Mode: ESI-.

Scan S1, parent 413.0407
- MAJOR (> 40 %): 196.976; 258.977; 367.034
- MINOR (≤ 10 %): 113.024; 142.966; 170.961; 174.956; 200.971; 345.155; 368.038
Best ion formula, uncertain: C13H17O13S-. Estimated probability 0.56. CE 20.
Peak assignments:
  m/z 113.024 C5H5O3-
  m/z 142.966 CH3O6S-
  m/z 170.961 C2H3O7S-
  m/z 174.956 CH3O8S-
  m/z 196.976 C4H5O7S-
  m/z 200.971 C3H5O8S-
  m/z 258.977 C5H7O10S-
  m/z 367.034 C12H15O11S- (CH2O2 lost)

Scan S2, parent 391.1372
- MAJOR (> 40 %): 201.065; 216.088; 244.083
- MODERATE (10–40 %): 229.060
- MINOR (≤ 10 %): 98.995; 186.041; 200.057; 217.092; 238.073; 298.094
Likely COC(=O)NC(C(=O)OC)C(O)Cc1c(C)nc2n(C)c3nc[nH]c3c(=O)n12 (C16H20N6O6, [M-H]-). Estimated probability 0.70. CE 50.
Peak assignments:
  m/z 298.094 C14H12N5O3- (C2H7NO3 lost)
Structure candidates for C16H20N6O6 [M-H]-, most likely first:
  COC(=O)NC(C(=O)OC)C(O)Cc1c(C)nc2n(C)c3nc[nH]c3c(=O)n12 0.70
  none of these 0.30

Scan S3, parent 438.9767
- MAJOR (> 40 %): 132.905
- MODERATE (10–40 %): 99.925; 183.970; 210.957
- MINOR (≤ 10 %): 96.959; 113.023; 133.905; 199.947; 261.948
Likely inorganic or metal-containing ion. Estimated probability 0.80. CE 30.

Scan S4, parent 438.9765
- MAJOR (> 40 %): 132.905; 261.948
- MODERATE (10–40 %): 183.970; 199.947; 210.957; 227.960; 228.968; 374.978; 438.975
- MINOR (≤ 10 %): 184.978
Likely inorganic or metal-containing ion. Estimated probability 0.80. CE 20.

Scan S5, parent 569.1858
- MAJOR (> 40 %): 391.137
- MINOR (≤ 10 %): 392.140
Likely formula C21H28N6O10 ([M+HCOO]-, ion C22H29N6O12-). Likely class: Purine nucleosides. This scan alone may not settle the call. Estimated probability 0.83. CE 20.
Structure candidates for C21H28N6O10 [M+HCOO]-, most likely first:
  COC(=O)NC(C(=O)OC)C(O)Cc1c(C)nc2n(C)c3c(ncn3C3OC(CO)C(O)C3O)c(=O)n12 0.37
  none of these 0.63

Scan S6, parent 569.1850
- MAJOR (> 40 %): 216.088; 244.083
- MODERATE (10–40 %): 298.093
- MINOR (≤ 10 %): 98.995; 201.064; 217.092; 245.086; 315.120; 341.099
Likely formula C21H28N6O10 ([M+HCOO]-, ion C22H29N6O12-). Likely class: Purine nucleosides. Estimated probability 0.89. CE 50.
Structure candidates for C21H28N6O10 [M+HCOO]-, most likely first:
  COC(=O)NC(C(=O)OC)C(O)Cc1c(C)nc2n(C)c3c(ncn3C3OC(CO)C(O)C3O)c(=O)n12 0.46
  none of these 0.54

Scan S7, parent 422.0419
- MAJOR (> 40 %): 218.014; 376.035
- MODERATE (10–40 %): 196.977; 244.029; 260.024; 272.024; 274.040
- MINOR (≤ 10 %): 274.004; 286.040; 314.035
Tentative formulas, best first: C14H18NO10P2- 0.17; C14H16NO12S- 0.10. Precursor loses CH2O2 to 376.035. CE 30.

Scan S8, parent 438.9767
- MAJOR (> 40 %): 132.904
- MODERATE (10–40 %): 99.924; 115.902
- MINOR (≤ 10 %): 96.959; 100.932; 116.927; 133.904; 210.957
Likely inorganic or metal-containing ion. Estimated probability 0.80. CE 50.

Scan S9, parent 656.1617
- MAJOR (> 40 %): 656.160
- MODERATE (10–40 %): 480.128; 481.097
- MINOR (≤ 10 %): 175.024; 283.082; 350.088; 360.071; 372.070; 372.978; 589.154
Tentative formulas, best first: C24H35NO18P- 0.42. Precursor loses C6H8O6 to 480.128. CE 10.

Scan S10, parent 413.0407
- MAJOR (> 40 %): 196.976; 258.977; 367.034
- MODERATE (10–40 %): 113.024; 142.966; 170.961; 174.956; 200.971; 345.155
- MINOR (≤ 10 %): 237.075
Best ion formula, uncertain: C13H17O13S-. Estimated probability 0.56. CE 25.
Peak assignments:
  m/z 113.024 C5H5O3-
  m/z 142.966 CH3O6S-
  m/z 170.961 C2H3O7S-
  m/z 174.956 CH3O8S-
  m/z 196.976 C4H5O7S-
  m/z 200.971 C3H5O8S-
  m/z 237.075 C12H13O5-
  m/z 258.977 C5H7O10S-
  m/z 367.034 C12H15O11S- (CH2O2 lost)

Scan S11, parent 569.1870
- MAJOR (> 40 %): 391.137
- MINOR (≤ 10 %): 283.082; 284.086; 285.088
Best ion formula, uncertain: C26H33O14-. Estimated probability 0.64. CE 15.
Peak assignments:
  m/z 283.082 C13H15O7-
  m/z 391.137 C20H23O8-

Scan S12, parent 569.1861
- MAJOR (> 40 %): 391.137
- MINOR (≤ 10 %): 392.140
Likely formula C21H28N6O10 ([M+HCOO]-, ion C22H29N6O12-). Likely class: Purine nucleosides. This scan alone may not settle the call. Estimated probability 0.83. CE 10.
Structure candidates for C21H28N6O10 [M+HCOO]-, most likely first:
  COC(=O)NC(C(=O)OC)C(O)Cc1c(C)nc2n(C)c3c(ncn3C3OC(CO)C(O)C3O)c(=O)n12 0.37
  none of these 0.63

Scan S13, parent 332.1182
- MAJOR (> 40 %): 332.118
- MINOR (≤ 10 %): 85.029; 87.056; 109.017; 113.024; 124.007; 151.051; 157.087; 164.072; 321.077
Likely formula C14H23NO6S ([M-H]-, ion C14H22NO6S-). This scan alone may not settle the call. Estimated probability 0.85. CE 30.
Peak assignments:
  m/z 85.029 C4H5O2-
  m/z 109.017 C5H3NO2-•
  m/z 113.024 C5H5O3-
  m/z 124.007 C2H6NO3S-
  m/z 157.087 C8H13O3-
  m/z 164.072 C9H10NO2-
  m/z 332.118 C14H22NO6S- (precursor)
Structure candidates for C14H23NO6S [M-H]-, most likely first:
  CC(=O)NC(CSC1CC(=O)OC1CCCCCO)C(=O)O 0.14
  none of these 0.86

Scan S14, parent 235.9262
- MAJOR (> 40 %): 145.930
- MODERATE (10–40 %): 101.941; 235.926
Likely inorganic or metal-containing ion. This scan alone may not settle the call. Estimated probability 0.77. CE 10.

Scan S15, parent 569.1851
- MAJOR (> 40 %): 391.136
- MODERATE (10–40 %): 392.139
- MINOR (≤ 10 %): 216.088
Likely formula C21H28N6O10 ([M+HCOO]-, ion C22H29N6O12-). This scan alone may not settle the call. Estimated probability 0.83. CE 25.
Structure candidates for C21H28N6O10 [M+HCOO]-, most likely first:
  COC(=O)NC(C(=O)OC)C(O)Cc1c(C)nc2n(C)c3c(ncn3C3OC(CO)C(O)C3O)c(=O)n12 0.37
  none of these 0.63

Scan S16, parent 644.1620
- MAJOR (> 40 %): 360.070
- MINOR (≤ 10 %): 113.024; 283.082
Tentative formulas, best first: C23H35NO18P- 0.42. CE 25.

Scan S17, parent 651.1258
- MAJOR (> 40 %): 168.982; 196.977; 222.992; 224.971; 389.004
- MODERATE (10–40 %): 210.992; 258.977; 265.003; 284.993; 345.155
Likely inorganic or metal-containing ion. This scan alone may not settle the call. Estimated probability 0.78. CE 30.

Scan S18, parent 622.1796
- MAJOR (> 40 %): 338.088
Tentative formulas, best first: C28H32NO15- 0.57; C21H37NO18P- 0.22. Top candidate: [M-H]- of C28H33NO15. CE 15.

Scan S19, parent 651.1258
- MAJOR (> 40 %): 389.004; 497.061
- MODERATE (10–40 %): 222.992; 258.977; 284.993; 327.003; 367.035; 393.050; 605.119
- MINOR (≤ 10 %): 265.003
Likely inorganic or metal-containing ion. This scan alone may not settle the call. Estimated probability 0.78. CE 20.

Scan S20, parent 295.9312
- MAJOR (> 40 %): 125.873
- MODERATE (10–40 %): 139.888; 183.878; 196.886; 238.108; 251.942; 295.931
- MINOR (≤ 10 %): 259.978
Likely inorganic or metal-containing ion. This scan alone may not settle the call. Estimated probability 0.78. CE 25.

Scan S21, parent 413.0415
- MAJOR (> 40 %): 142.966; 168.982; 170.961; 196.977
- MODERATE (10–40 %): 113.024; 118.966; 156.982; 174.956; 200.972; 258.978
Likely inorganic or metal-containing ion. Estimated probability 0.80. CE 40.

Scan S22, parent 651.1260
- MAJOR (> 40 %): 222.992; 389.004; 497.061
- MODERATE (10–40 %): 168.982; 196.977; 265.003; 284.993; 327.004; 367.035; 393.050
Likely inorganic or metal-containing ion. This scan alone may not settle the call. Estimated probability 0.78. CE 25.

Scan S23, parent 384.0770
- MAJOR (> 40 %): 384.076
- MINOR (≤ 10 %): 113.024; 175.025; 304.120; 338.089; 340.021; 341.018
Precursor loses SO3 to 304.120. By mass alone: 113.024 C5H5O3-. Possible markers: 113.024 (hexuronic acid or hexose fragment). CE 15.

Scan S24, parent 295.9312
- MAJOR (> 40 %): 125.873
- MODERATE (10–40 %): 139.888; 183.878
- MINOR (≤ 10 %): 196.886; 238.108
Likely inorganic or metal-containing ion. Estimated probability 0.80. CE 30.

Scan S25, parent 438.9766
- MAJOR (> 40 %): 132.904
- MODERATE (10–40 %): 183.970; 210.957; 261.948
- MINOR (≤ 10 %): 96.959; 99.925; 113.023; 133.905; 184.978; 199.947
Likely inorganic or metal-containing ion. Estimated probability 0.80. CE 25.

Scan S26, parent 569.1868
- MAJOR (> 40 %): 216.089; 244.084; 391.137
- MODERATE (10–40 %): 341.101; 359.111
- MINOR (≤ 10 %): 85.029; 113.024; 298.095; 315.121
Likely formula C21H28N6O10 ([M+HCOO]-, ion C22H29N6O12-). Estimated probability 0.89. CE 40.
Peak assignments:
  m/z 85.029 C4H5O2-
  m/z 113.024 C5H5O3-
Structure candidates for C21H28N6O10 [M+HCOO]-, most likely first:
  COC(=O)NC(C(=O)OC)C(O)Cc1c(C)nc2n(C)c3c(ncn3C3OC(CO)C(O)C3O)c(=O)n12 0.46
  none of these 0.54

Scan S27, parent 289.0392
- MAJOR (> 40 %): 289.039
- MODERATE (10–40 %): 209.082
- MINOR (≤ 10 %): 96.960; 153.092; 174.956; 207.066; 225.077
Likely formula C11H14O7S ([M-H]-, ion C11H13O7S-). This scan alone may not settle the call. Estimated probability 0.93. CE 20.
Peak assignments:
  m/z 96.960 HO4S-
  m/z 153.092 C9H13O2-
  m/z 207.066 C11H11O4- (H2O3S lost)
  m/z 209.082 C11H13O4- (SO3 lost)
  m/z 225.077 C11H13O5- (O2S lost)
  m/z 289.039 C11H13O7S- (precursor)

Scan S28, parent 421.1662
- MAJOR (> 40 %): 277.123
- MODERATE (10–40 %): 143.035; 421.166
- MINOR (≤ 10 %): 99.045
Best ion formula, uncertain: C17H29N2O8S-. Estimated probability 0.69. CE 20.
Peak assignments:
  m/z 99.045 C5H7O2-
  m/z 143.035 C6H7O4-
  m/z 277.123 C11H21N2O4S-
  m/z 421.166 C17H29N2O8S- (precursor)
Structure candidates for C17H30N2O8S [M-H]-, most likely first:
  CC(C)(CO)C(O)C(=O)NCCC(=O)NCCSC(=O)CC(O)CCC(=O)O 0.28
  none of these 0.72

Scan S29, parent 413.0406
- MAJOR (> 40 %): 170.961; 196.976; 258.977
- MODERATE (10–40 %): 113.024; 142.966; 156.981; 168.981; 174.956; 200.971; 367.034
Best ion formula, uncertain: C13H17O13S-. Estimated probability 0.56. CE 30.
Peak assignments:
  m/z 113.024 C5H5O3-
  m/z 142.966 CH3O6S-
  m/z 156.981 C2H5O6S-
  m/z 168.981 C3H5O6S-
  m/z 170.961 C2H3O7S-
  m/z 174.956 CH3O8S-
  m/z 196.976 C4H5O7S-
  m/z 200.971 C3H5O8S-
  m/z 258.977 C5H7O10S-
  m/z 367.034 C12H15O11S- (CH2O2 lost)

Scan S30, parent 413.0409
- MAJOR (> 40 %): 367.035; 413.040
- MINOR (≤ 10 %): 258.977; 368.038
Likely inorganic or metal-containing ion. This scan alone may not settle the call. Estimated probability 0.78. CE 10.

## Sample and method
Organism listed for the study: Homo sapiens
Study: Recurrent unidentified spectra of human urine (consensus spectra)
